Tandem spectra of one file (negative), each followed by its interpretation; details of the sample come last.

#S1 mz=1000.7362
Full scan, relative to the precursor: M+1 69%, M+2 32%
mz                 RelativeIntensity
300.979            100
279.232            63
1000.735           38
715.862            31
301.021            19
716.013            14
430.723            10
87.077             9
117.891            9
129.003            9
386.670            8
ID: Ion formula probably C59H103NO9P-. A better scan would help confirm this. RT 550 s. Energy setting: 40.

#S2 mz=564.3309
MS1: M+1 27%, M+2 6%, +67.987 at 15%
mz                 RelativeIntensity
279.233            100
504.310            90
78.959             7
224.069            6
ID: The ion is C27H51NO9P-. This ion alone may not settle the call. RT 547 s. Energy setting: 40.

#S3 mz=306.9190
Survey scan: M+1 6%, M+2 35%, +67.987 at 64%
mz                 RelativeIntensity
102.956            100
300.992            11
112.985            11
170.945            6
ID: Reads as inorganic or metal-containing ion. Estimated probability 0.80. RT 545 s. Energy setting: 40.

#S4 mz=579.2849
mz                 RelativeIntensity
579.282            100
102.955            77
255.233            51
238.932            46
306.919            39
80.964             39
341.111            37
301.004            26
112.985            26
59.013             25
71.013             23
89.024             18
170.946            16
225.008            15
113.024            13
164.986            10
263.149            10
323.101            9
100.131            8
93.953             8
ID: Ion formula probably C27H47O11S-. A better scan would help confirm this. The spectrum may be mixed. RT 548 s. Energy setting: 40.

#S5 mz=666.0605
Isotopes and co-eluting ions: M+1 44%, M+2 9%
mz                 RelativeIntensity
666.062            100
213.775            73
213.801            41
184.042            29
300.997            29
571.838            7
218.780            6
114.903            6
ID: Reads as inorganic or metal-containing ion. Estimated probability 0.65. RT 547 s. Energy setting: 40.

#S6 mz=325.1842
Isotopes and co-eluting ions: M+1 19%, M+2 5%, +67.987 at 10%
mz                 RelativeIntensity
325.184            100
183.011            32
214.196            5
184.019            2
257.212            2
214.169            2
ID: Candidate ion formulas, none certain: C18H29O3S-, score 0.29. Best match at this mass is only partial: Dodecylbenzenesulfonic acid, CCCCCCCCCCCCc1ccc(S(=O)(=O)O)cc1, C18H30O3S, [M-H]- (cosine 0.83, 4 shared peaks). RT 546 s. Energy setting: 40.

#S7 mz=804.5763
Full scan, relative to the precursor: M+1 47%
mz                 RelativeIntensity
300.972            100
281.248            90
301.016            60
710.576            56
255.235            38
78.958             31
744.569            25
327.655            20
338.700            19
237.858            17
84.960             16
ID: The ion is C43H83NO10P-. RT 548 s. Energy setting: 40.

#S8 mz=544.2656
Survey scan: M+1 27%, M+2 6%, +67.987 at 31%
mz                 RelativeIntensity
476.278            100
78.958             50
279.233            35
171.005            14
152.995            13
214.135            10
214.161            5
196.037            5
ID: Ion formula probably C24H44NNaO9P-. This ion alone may not settle the call. RT 545 s. Energy setting: 40.

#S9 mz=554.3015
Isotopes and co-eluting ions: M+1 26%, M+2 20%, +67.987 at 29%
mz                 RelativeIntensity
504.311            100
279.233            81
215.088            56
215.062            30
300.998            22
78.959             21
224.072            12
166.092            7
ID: Ion formula probably C26H50ClNO7P-. A better scan would help confirm this. RT 548 s. Energy setting: 40.

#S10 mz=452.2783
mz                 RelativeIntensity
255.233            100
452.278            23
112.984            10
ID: Ion formula probably C21H43NO7P-. A better scan would help confirm this. The spectrum may be mixed. RT 545 s. Energy setting: 40.

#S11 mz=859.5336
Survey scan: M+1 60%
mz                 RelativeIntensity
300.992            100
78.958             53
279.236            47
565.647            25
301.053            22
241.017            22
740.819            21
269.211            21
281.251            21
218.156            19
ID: The ion is C45H80O13P-. RT 549 s. Energy setting: 40.

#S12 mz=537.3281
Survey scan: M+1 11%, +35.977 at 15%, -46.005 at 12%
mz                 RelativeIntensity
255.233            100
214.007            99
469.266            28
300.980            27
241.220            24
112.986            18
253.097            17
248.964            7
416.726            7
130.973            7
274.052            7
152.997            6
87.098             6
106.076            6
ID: Ion formula probably C26H49O11-. A better scan would help confirm this. Some main peaks are unassigned, so the spectrum may be mixed. RT 549 s. Energy setting: 40.

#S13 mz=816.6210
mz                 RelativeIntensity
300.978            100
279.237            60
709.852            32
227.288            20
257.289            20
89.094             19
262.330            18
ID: Ion formula probably C45H86NO11-. This ion alone may not settle the call. Some main peaks are unassigned, so the spectrum may be mixed. The spectrum may be mixed. RT 547 s. Energy setting: 40.

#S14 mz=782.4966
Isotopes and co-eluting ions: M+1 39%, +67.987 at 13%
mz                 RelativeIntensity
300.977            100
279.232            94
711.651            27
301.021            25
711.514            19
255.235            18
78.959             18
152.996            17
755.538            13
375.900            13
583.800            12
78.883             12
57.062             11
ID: Ion formula probably C42H73NO10P-. RT 548 s. Energy setting: 40.

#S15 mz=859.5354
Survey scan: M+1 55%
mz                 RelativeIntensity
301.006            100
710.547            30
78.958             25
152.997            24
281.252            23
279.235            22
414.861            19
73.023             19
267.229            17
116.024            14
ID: Ion formula probably C45H80O13P-. RT 545 s. Energy setting: 40.

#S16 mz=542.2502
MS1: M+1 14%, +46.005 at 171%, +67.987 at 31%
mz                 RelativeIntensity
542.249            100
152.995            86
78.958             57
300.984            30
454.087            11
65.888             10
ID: Probably LPS 18:2, C24H44NO9P, as [M+Na-2H]-. This ion alone may not settle the call. Estimated probability 0.90. RT 547 s. Energy setting: 40.
Peak assignments: 542.249 = precursor; 78.958 = O3P-

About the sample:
Sample origin: Triticum aestivum
MS platform: Thermo Q Exactive HF-X Orbitrap
This injection: method: negative polarity, C18; strain: Zhoumai 22; extract: 80% methanol; material: grain; cultivar: ZM22; sample source: wheat grains
Study: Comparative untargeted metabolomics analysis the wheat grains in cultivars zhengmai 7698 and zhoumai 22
